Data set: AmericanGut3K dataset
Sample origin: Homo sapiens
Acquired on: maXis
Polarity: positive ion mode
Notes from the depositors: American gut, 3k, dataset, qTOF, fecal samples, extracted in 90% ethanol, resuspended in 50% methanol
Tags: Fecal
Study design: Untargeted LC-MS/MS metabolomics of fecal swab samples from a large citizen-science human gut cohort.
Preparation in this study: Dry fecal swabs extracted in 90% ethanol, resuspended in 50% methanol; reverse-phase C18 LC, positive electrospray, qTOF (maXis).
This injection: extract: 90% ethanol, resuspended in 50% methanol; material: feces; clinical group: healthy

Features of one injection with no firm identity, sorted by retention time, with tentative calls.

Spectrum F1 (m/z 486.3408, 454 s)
426.323 -> 100 (C24H44NO5+ (C2H4O2 lost)); 264.269 -> 43 (C18H34N+); 283.262 -> 40 (C18H35O2+); 265.255 -> 39; 384.320 -> 28; 306.276 -> 22; 455.294 -> 16; 385.327 -> 15; 95.084 -> 13; 89.991 -> 13; 188.108 -> 12 (C12H14NO+); 307.278 -> 12; 270.293 -> 12; 282.275 -> 12; 483.385 -> 11; 135.119 -> 11; 483.302 -> 10; 246.190 -> 9
-> C26H48NO7+; most likely C26H47NO7 as [M+H]+. No structure assigned.
Candidates for C26H47NO7 [M+H]+, with the chance of each: [(2S,3S,4R)-2-acetamido-3,4-diacetyloxyoctadecyl] acetate, CCCCCCCCCCCCCCC(OC(C)=O)C(OC(C)=O)C(COC(C)=O)NC(C)=O (0.38) | something else (0.62)

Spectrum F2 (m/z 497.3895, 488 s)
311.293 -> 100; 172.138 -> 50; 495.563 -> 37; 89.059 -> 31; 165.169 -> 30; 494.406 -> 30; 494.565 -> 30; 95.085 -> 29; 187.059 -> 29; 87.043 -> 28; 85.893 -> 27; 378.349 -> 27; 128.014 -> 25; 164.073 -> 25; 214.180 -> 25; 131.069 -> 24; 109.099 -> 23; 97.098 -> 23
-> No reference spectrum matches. No formula scored well. Fragments with one fitting formula: 95.085 C7H11+, 89.059 C4H9O2+, 87.043 C4H7O2+.

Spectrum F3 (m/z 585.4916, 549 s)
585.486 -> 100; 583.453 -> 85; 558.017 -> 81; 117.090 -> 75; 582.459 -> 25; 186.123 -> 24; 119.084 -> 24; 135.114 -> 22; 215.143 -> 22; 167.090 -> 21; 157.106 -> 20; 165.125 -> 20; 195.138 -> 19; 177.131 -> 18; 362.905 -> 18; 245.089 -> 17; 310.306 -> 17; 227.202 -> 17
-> Tentative composition C38H65O4+. A better scan would help confirm this. Some main peaks are unassigned, so the spectrum may be mixed.

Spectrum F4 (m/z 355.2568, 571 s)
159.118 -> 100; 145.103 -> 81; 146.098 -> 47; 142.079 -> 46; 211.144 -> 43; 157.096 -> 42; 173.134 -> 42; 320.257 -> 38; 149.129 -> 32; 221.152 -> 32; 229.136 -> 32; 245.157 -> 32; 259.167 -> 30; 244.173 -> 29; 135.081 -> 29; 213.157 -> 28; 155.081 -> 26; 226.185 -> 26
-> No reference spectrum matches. No formula scored well.

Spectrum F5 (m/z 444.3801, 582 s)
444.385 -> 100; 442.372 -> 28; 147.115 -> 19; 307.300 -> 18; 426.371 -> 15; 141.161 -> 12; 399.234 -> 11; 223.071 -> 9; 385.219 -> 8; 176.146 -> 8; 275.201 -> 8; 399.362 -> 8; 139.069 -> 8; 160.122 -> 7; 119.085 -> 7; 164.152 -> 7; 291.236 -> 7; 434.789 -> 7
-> Tentative composition C29H50NO2+. A better scan would help confirm this.

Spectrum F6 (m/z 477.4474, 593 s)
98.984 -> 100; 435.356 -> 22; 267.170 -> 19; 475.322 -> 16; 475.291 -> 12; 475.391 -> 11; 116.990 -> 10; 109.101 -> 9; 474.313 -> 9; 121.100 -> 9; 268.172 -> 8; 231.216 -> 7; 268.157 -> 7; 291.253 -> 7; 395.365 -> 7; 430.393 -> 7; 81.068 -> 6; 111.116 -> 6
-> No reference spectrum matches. No formula scored well. Fragments with one fitting formula: 121.100 C9H13+, 111.116 C8H15+, 109.101 C8H13+.

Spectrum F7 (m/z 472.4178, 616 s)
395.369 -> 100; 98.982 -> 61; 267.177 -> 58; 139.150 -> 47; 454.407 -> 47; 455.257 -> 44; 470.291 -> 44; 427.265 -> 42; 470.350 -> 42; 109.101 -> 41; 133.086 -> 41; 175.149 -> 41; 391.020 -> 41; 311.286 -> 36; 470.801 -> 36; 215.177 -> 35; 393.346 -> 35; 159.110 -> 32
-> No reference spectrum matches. No formula scored well. Mass differences fit H2O to 454.407. Fragments with one fitting formula: 133.086 C6H13O3+, 109.101 C8H13+.
